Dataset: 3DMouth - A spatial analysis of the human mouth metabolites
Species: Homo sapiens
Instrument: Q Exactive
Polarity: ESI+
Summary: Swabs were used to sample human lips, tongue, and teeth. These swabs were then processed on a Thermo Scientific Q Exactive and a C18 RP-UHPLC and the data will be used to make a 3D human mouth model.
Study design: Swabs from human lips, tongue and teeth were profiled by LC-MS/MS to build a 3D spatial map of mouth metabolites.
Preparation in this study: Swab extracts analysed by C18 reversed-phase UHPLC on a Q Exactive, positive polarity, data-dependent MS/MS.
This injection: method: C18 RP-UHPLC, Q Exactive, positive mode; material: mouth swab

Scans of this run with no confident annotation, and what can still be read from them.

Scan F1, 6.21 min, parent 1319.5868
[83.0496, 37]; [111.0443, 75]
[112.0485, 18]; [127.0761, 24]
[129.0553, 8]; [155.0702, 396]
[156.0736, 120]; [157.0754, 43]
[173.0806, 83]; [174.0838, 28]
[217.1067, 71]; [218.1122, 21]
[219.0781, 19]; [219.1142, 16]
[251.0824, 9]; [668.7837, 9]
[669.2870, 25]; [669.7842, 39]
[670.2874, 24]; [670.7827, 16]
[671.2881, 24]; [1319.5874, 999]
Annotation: Likely formula C30H48O15 ([2M+Na]+, ion C60H96NaO30+). This ion alone may not settle the call.
Assigned peaks: 83.0496: C5H7O+; 111.0443: C6H7O2+; 127.0761: C7H11O2+; 219.0781: C14H12NaO+; 1319.5874: C60H96NaO30+ (precursor)

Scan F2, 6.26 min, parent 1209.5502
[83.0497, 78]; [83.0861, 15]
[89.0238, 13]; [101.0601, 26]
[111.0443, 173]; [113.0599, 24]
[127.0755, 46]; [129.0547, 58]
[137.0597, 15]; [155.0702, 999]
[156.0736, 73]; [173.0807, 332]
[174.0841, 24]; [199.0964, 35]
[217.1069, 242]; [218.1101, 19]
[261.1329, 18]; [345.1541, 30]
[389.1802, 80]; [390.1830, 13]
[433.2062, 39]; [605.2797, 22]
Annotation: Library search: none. No confident formula. By mass alone: 111.0443 C6H7O2+, 83.0497 C5H7O+.

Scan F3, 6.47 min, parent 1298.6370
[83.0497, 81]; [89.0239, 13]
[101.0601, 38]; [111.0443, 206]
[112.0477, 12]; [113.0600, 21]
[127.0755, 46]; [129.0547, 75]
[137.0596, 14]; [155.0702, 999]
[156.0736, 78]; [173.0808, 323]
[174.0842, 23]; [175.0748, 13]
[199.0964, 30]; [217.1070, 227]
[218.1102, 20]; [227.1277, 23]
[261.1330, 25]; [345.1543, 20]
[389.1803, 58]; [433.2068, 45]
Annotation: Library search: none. No confident formula. By mass alone: 111.0443 C6H7O2+, 83.0497 C5H7O+.

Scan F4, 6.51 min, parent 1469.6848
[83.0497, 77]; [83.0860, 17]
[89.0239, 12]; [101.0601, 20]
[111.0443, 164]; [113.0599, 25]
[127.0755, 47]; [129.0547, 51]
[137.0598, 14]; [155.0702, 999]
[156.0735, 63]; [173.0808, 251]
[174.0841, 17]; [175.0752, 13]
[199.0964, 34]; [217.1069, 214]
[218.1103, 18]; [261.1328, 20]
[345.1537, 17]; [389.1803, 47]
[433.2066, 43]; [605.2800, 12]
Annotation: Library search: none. No confident formula. By mass alone: 111.0443 C6H7O2+, 83.0497 C5H7O+.

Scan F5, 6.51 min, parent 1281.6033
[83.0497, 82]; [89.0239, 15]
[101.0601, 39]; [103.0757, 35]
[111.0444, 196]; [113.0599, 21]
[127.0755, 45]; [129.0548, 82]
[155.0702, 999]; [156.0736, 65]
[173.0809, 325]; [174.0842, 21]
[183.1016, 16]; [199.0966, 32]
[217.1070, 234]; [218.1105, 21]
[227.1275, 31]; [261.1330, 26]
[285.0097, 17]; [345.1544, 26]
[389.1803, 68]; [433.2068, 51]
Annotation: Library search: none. No confident formula. By mass alone: 129.0548 C6H9O3+, 111.0444 C6H7O2+, 83.0497 C5H7O+.

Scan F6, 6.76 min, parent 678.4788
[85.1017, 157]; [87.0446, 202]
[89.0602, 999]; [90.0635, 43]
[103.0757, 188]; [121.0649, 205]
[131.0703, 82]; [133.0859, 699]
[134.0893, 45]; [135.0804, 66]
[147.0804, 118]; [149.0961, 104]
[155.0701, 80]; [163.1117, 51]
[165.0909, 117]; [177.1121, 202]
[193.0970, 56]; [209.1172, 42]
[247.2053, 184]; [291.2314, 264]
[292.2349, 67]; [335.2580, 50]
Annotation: Tentatively CCCCCCCCCc1ccc(OCCOCCOCCOCCOCCOCCOCCOCCOCCOCCO)cc1 or a related isomer (C35H64O11, [M+NH4]+).
Assigned peaks: 85.1017: C6H13+; 87.0446: C4H7O2+; 89.0602: C4H9O2+; 103.0757: C5H11O2+; 121.0649: C8H9O+; 131.0703: C6H11O3+; 135.0804: C9H11O+; 147.0804: C10H11O+; 149.0961: C10H13O+; 163.1117: C11H15O+; 165.0909: C10H13O2+; 177.1121: C8H17O4+; 209.1172: C12H17O3+
Ranked candidates for C35H64O11 [M+NH4]+: CCCCCCCCCc1ccc(OCCOCCOCCOCCOCCOCCOCCOCCOCCOCCO)cc1 (18%); CCCCCCC(C)(C)c1ccc(OCCOCCOCCOCCOCCOCCOCCOCCOCCOCCO)cc1 (14%); CC(C)CC(C)CC(C)c1ccc(OCCOCCOCCOCCOCCOCCOCCOCCOCCOCCO)cc1 (6%); not listed (62%)

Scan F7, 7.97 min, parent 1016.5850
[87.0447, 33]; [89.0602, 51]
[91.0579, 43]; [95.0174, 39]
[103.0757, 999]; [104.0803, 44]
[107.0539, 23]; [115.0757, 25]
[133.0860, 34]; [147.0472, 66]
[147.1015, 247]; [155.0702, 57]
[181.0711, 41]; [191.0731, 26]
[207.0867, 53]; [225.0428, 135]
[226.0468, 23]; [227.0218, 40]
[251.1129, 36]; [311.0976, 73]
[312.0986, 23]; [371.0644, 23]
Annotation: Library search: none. No confident formula. By mass alone: 103.0757 C5H11O2+, 89.0602 C4H9O2+.

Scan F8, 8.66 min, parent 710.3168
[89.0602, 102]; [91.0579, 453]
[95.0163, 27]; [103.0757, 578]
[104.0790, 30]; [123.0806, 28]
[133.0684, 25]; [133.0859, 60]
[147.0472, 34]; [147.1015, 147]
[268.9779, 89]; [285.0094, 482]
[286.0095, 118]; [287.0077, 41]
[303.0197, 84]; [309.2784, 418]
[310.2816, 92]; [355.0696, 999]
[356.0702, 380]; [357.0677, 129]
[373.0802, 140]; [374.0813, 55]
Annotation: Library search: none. No confident formula. By mass alone: 103.0757 C5H11O2+, 89.0602 C4H9O2+.

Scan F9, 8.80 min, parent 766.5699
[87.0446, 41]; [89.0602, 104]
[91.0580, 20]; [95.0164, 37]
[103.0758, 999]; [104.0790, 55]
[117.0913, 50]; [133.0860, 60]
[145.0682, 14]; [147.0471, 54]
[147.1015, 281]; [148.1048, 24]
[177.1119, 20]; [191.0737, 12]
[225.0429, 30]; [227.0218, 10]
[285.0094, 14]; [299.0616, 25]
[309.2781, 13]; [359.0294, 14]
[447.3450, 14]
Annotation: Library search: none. No confident formula. By mass alone: 117.0913 C6H13O2+, 103.0758 C5H11O2+, 89.0602 C4H9O2+.

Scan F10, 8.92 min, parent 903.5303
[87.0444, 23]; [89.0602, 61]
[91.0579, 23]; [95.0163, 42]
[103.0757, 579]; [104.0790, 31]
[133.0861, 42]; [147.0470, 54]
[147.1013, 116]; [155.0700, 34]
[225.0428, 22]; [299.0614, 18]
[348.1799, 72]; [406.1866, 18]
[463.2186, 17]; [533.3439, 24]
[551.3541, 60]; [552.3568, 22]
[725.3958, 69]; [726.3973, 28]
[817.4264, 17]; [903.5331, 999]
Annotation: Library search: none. No confident formula. By mass alone: 103.0757 C5H11O2+, 89.0602 C4H9O2+.

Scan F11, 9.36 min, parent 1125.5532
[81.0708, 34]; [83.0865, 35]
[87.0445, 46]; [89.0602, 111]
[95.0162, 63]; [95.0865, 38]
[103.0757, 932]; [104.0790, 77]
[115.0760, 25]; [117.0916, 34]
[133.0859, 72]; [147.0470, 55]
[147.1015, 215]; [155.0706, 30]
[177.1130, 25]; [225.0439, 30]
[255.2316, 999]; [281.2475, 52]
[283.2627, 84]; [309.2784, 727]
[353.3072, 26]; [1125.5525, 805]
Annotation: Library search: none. No confident formula. By mass alone: 103.0757 C5H11O2+, 89.0602 C4H9O2+.

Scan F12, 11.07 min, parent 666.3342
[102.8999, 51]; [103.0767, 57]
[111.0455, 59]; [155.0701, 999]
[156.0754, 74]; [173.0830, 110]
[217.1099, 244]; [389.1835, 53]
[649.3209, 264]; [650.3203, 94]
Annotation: Ion formula C30H52NO15+; adduct and structure open. Likely class: Carboxylic acids and derivatives. This scan alone may not settle the call.
Assigned peaks: 103.0767: C5H11O2+; 111.0455: C6H7O2+; 217.1099: C13H15NO2+•; 389.1835: C18H29O9+

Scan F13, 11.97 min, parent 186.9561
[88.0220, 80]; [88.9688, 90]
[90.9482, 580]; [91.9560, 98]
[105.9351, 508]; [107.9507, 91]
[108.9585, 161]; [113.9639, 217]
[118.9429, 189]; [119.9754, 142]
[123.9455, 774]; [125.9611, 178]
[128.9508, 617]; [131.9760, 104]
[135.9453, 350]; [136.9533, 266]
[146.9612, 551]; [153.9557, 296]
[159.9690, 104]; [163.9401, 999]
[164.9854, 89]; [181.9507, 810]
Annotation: Likely inorganic or metal-containing ion.
